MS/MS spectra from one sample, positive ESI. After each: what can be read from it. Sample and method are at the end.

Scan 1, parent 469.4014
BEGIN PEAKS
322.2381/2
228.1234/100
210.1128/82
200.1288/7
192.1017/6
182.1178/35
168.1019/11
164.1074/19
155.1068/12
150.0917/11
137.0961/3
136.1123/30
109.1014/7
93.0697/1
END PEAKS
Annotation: Formula candidates: C27H53N2O4+ (92% of fragment height). If right, neutral C27H52N2O4, [M+H]+. If C27H53N2O4+: fragments: 228.1234 C11H18NO4+, 210.1128 C11H16NO3+, 200.1288 C10H18NO3+, 192.1017 C11H14NO2+, 182.1178 C10H16NO2+, 168.1019 C9H14NO2+, 164.1074 C10H14NO+, 155.1068 C9H15O2+, 150.0917 C9H12NO+, 136.1123 C9H14N+, 109.1014 C8H13+. RT = 355 s

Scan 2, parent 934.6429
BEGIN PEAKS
731.4121/13
675.3521/14
637.3026/18 (C36H45O10+)
619.2905/14
581.2417/14 (C32H37O10+)
563.2296/21
527.3010/66 (C31H43O7+)
471.2389/66 (C27H35O7+)
415.1757/100 (C23H27O7+)
219.1749/39 (C15H23O+ (*Cc1cc(C(C)(C)C)c(O)c(C(C)(C)C)c1))
163.1120/43 (C11H15O+)
149.0600/17 (C9H9O2+)
107.0494/18 (C7H7O+ hydroxybenzyl)
83.0495/18 (C5H7O+)
END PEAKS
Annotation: Likely CC(C)(C)c1cc(CCC(=O)OCC(CO)(COC(=O)CCc2cc(C(C)(C)C)c(O)c(C(C)(C)C)c2)COC(=O)CCc2cc(C(C)(C)C)c(O)c(C(C)(C)C)c2)cc(C(C)(C)C)c1O (C56H84O10, [M+NH4]+). Estimated probability 0.75. RT = 357 s.
Candidates for C56H84O10 [M+NH4]+, with the chance of each: CC(C)(C)c1cc(CCC(=O)OCC(CO)(COC(=O)CCc2cc(C(C)(C)C)c(O)c(C(C)(C)C)c2)COC(=O)CCc2cc(C(C)(C)C)c(O)c(C(C)(C)C)c2)cc(C(C)(C)C)c1O 75%; none of these 25%

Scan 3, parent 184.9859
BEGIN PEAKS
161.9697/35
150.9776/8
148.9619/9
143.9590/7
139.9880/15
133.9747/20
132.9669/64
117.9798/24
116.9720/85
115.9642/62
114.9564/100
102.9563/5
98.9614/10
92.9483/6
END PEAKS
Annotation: Likely inorganic or metal-containing ion. Estimated probability 0.80. RT = 464 s

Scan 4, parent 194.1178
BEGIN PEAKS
194.1176/100 (C11H16NO2+ precursor)
188.9250/1
176.1440/1
170.9730/4
149.0601/1
147.9669/1
141.9706/3
135.1167/1
135.0442/53 (C8H7O2+ (C3H9N lost))
129.9790/4
123.9695/1
111.9685/7
107.0492/4 (C7H7O+ (C4H9NO lost))
END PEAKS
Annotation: Best ion formula, uncertain: C11H16NO2+. This spectrum alone may not be enough to confirm it. Estimated probability 0.82. RT = 472 s.
Candidates for C11H16NO2 [M]+, with the chance of each: (4-carboxyphenyl)methyl-trimethylazanium, C[N+](C)(C)Cc1ccc(C(=O)O)cc1 26%; none of these 74%

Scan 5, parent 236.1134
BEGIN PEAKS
208.0142/2
159.0655/100 (C7H11O4+ (C2H7NO2 lost))
117.0545/2
END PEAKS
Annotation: [M+NH4]+ of C9H14O6; a weak lead is triacetin, CC(=O)OCC(COC(C)=O)OC(C)=O or something close to it. Estimated probability 0.53. RT = 477 s.
Candidates for C9H14O6 [M+NH4]+, with the chance of each: triacetin, CC(=O)OCC(COC(C)=O)OC(C)=O 48%; none of these 52%

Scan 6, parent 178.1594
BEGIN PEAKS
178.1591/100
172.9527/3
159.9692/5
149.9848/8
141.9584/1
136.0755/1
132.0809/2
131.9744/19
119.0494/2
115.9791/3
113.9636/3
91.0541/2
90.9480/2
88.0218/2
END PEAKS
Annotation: Low-mass fragments fit 91.0541 C7H7+. RT = 497 s

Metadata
Organisms in the study include: Pseudomonas, Bacillus
Acquired on: Q Exactive
Sample: time: 48 hours
Data set: Pseud Bac timecourse
MassIVE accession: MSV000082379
